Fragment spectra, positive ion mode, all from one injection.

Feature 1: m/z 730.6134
369.352;100.00 = C27H45+ | 695.574;17.48 = C49H75O2+ (loss of H2O + NH3) | 730.610;23.22 = C49H80NO3+ (precursor)
Likely the lipid CE 22:6;O (C49H76O3, [M+NH4]+). RT 553 s.

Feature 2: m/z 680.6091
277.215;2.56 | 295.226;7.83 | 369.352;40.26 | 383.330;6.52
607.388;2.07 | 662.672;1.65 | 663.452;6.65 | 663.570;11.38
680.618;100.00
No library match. Ranked ion formulas (unconfirmed): C42H83NO3P+ 0.14. RT 562 s.

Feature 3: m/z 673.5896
303.230;5.77 | 305.248;7.86 = C20H33O2+ | 367.337;12.63 = C27H43+ | 369.352;87.45 = C27H45+
371.368;4.03 = C27H47+ | 673.590;100.00 = C47H77O2+ (precursor)
Likely the lipid CE 20:4 (C47H76O2, [M+H]+). This scan alone may not settle the call. RT 568 s.

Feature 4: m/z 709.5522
305.248;0.75 | 306.250;0.83 | 341.208;11.54 = C20H30NaO3+ | 367.336;1.84
368.338;2.56 | 369.352;13.45 | 370.355;17.18 | 372.368;0.71
674.590;16.53 | 709.551;100.00 = C47H74NaO3+ (precursor)
Likely the lipid CE 20:5;O (C47H74O3, [M+Na]+). Another ion of the same compound would help confirm this. RT 568 s.

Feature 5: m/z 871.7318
151.111;1.86 = C10H15O+ | 259.198;1.54 | 277.219;9.29 = C18H29O2+ | 369.350;1.53
370.360;2.30 | 577.515;24.88 = C35H70NaO4+ | 589.481;30.74 | 615.494;35.72 = C37H68NaO5+
685.574;6.04 = C42H78NaO5+ | 784.575;5.79 | 811.539;4.53 | 827.526;2.29
871.737;100.00 = C53H100NaO7+ (precursor)
Best ion formula, uncertain: C53H100NaO7+. RT 568 s.

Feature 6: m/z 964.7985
309.222;3.84 = C22H29O+ | 603.533;44.07 = C39H71O4+ | 625.513;2.43 | 627.530;4.59
645.484;2.59 | 647.501;7.61 = C43H67O4+ | 929.751;57.52 | 947.771;12.19 = C61H103O7+ (loss of NH3)
964.793;100.00 = C61H106NO7+ (precursor)
Best ion formula, uncertain: C61H106NO7+. RT 569 s.

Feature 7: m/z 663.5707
277.216;14.49 = C18H29O2+ | 295.227;26.39 = C18H31O3+ | 369.352;100.00 = C27H45+ | 663.569;20.35 = C45H75O3+ (precursor)
Ion C45H75O3+, likely [M+H]+ of C45H74O3; structure open. Likely class: Steroids and steroid derivatives. RT 570 s.
Possible structures for C45H74O3 [M+H]+ (probability): CCCCCc1oc(CCCCCCC(=O)OC2CCC3(C)C(=CCC4C3CCC3(C)C(C(C)CCCC(C)C)CCC43)C2)c(C)c1C: 14%; other: 86%

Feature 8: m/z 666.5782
260.244;6.76 | 277.215;11.43 = C18H29O2+ | 278.215;11.94 | 279.223;13.76
279.244;8.79 | 296.231;20.57 | 297.236;13.96 | 369.352;100.00 = C27H45+
370.355;61.33 | 371.356;69.73 = C26H45N+• | 372.364;28.78 = C26H46N+ | 383.326;10.17
649.591;39.18 | 649.654;9.16
Best ion formula, uncertain: C44H76NO3+. Likely class: Steroids and steroid derivatives. RT 570 s.

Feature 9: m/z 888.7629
277.216;11.07 = C18H29O2+ | 575.497;6.99 | 577.517;24.84 = C37H69O4+ | 589.481;29.17 = C37H65O5+
591.495;4.82 = C37H67O5+ | 615.496;50.39 = C39H67O5+ | 871.734;100.00 | 888.762;71.04 = C55H102NO7+ (precursor)
Composition C55H102NO7+; not identified further. Likely class: Glycerolipids. RT 571 s.

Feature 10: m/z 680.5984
277.216;12.04 = C18H29O2+ | 295.227;31.32 = C18H31O3+ | 369.352;100.00 = C27H45+ | 663.450;4.52
663.570;45.46 = C45H75O3+ (loss of NH3) | 680.606;7.18 = C45H78NO3+ (precursor)
Tentatively CCCc1oc(CCCCCCCCC(=O)OC2CCC3(C)C(=CCC4C3CCC3(C)C(C(C)CCCC(C)C)CCC43)C2)c(C)c1C or a related isomer (C45H74O3, [M+NH4]+). Likely class: Steroids and steroid derivatives. RT 572 s.
Possible structures for C45H74O3 [M+NH4]+ (probability): CCCCCc1oc(CCCCCCC(=O)OC2CCC3(C)C(=CCC4C3CCC3(C)C(C(C)CCCC(C)C)CCC43)C2)c(C)c1C: 14%; CCCc1oc(CCCCCCCCC(=O)OC2CCC3(C)C(=CCC4C3CCC3(C)C(C(C)CCCC(C)C)CCC43)C2)c(C)c1C: 10%; other: 76%

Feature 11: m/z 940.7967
285.222;5.30 = C20H29O+ | 577.519;6.26 = C37H69O4+ | 579.532;5.92 = C37H71O4+ | 603.533;37.13 = C39H71O4+
605.546;6.34 | 613.482;3.74 = C39H65O5+ | 621.487;7.90 | 623.503;15.42 = C41H67O4+
625.520;4.21 = C41H69O4+ | 629.551;4.51 = C41H73O4+ | 641.513;5.25 = C41H69O5+ | 905.756;75.15 = C59H101O6+ (loss of H2O + NH3)
923.758;30.93 | 940.795;100.00 = C59H106NO7+ (precursor)
Best ion formula, uncertain: C59H106NO7+. RT 574 s.

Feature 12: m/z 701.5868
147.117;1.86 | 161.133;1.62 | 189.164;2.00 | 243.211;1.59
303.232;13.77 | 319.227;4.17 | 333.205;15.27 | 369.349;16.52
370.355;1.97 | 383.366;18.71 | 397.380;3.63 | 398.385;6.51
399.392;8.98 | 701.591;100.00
Best ion formula, uncertain: C48H77O3+. Another ion of the same compound would help confirm this. RT 575 s.

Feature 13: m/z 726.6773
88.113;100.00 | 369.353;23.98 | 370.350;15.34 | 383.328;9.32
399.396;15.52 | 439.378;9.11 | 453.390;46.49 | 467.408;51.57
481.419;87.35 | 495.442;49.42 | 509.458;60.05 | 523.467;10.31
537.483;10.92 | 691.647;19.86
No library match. Formula: undetermined. Mass differences fit H2O + NH3 to 691.647. By mass alone: 88.113 C5H14N+. RT 575 s.

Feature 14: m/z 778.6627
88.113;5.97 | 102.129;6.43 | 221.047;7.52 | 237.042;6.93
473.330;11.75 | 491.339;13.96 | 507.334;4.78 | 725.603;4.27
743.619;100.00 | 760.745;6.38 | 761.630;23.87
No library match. Formula: undetermined. By mass alone: 102.129 C6H16N+, 88.113 C5H14N+. RT 576 s.

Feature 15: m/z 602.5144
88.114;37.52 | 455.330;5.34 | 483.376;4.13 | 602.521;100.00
Best ion formula, uncertain: C38H68NO4+. This scan alone may not settle the call. RT 579 s.

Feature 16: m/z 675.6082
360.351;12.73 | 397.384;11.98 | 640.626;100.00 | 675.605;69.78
Best ion formula, uncertain: C47H79O2+. RT 579 s.

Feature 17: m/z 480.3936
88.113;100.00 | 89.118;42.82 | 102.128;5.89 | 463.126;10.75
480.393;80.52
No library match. Formula: undetermined. By mass alone: 102.128 C6H16N+, 88.113 C5H14N+. RT 580 s.

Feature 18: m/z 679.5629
199.076;16.97 = C13H11O2+ | 241.086;37.57 | 255.137;12.62 | 297.149;34.45
353.210;31.91 | 369.346;4.79 | 397.353;4.97 | 511.375;16.10 = C31H52NaO4+
567.443;40.80 = C35H60NaO4+ | 623.502;100.00 = C39H68NaO4+ (loss of C4H8) | 679.568;51.86 = C43H76NaO4+ (precursor)
Best ion formula, uncertain: C43H76NaO4+. Another ion of the same compound would help confirm this. RT 580 s.

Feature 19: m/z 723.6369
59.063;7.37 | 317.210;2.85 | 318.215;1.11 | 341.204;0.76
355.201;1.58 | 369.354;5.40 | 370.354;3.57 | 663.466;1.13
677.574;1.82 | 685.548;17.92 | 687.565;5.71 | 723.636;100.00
Composition C47H83N2O3+; not identified further. Another ion of the same compound would help confirm this. RT 581 s.

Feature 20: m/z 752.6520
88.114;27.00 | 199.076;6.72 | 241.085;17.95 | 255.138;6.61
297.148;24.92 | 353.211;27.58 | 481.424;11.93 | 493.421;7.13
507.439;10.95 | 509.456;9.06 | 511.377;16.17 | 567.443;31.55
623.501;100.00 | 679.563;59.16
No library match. Ranked ion formulas (unconfirmed): C49H86NO4+ 0.73. Assuming C49H86NO4+: fragment formulas: 679.563 C45H75O4+, 623.501 C41H67O4+, 567.443 C37H59O4+, 511.377 C33H51O4+, 509.456 C32H61O4+, 507.439 C32H59O4+, 481.424 C30H57O4+, 353.211 C23H29O3+, 297.148 C19H21O3+, 255.138 C17H19O2+, 241.085 C15H13O3+, 199.076 C13H11O2+. RT 581 s.

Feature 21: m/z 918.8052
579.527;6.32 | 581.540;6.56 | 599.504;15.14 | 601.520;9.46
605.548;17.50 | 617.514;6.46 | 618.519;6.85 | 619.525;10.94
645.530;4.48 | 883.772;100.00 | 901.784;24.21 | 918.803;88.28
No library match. Formula: undetermined. Mass differences fit NH3 to 901.784, H2O + NH3 to 883.772. RT 582 s.

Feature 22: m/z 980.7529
291.231;7.97 | 655.491;12.96 | 963.729;100.00 = C58H100NaO9+ (loss of NH3) | 980.757;30.64 = C58H103NNaO9+ (precursor)
Best ion formula, uncertain: C58H103NNaO9+. Another ion of the same compound would help confirm this. RT 582 s.

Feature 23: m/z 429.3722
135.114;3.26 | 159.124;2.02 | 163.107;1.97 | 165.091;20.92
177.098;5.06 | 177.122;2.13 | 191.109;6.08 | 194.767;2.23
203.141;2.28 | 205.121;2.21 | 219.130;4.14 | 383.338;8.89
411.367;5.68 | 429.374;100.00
Composition C29H49O2+; not identified further. RT 582 s.

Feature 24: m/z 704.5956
319.225;9.66 = C20H31O3+ | 369.351;100.00 = C27H45+ | 687.567;12.60 | 704.593;31.81 = C47H78NO3+ (precursor)
Likely the lipid CE 20:5;O (C47H74O3, [M+NH4]+). RT 585 s.

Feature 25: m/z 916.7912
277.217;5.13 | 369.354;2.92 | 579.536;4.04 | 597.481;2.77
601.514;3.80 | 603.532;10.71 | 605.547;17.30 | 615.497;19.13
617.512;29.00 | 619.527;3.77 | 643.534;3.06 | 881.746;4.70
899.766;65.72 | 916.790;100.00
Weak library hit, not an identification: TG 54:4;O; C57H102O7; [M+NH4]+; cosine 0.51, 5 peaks. Formula: undetermined. Mass differences fit NH3 to 899.766. RT 586 s.

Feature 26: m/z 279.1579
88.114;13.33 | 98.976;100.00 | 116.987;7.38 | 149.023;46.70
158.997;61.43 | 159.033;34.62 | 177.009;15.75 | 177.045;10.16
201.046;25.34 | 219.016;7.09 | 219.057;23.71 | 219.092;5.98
Likely calcium adduct ion: CaC10H27N2O4+. RT 587 s.

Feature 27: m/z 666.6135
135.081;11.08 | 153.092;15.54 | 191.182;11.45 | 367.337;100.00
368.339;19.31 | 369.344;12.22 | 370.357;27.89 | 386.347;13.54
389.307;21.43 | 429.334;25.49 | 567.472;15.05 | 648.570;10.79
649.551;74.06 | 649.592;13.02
Best ion formula, uncertain: C45H80NO2+. This scan alone may not settle the call. RT 588 s.

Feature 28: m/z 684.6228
367.335;100.00 = C27H43+ | 368.340;6.63 | 369.346;11.11 | 370.350;4.76
684.623;15.98 = C45H82NO3+ (precursor)
Best ion formula, uncertain: C45H82NO3+. RT 588 s.
Possible structures for C45H78O3 [M+NH4]+ (probability): CCCCCCCCC=CCCCCCCCC(=O)OC1CC(O)CC2=CCC3C4CCC(C(C)CCCC(C)C)C4(C)CCC3C21C: 17%; CCCCCCCCC=CCCCCCCCC(=O)OC1CCC2(C)C(=CC(O)C3C2CCC2(C)C(C(C)CCCC(C)C)CCC32)C1: 12%; CCCCCCCCC=CCCCCCCCC(=O)OC1C=C2CC(O)CCC2(C)C2CCC3(C)C(C(C)CCCC(C)C)CCC3C12: 10%; other: 61%

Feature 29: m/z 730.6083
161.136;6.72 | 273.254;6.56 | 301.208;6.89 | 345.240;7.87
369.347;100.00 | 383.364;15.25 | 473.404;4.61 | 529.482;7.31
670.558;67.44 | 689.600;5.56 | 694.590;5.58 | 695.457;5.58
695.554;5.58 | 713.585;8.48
Composition C49H80NO3+; not identified further. This scan alone may not settle the call. RT 589 s.

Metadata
Source: Rattus norvegicus
Material: plasma
Method: reversed phase LC-QTOF
Feeding state: Fast
Treatment: ad libitum feeding
Time: 52 weeks of diet
Genotype: high capacity runner
Title: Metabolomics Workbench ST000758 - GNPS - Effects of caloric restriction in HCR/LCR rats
Tags: Metabolomics Workbench, ST000758, MS analysis
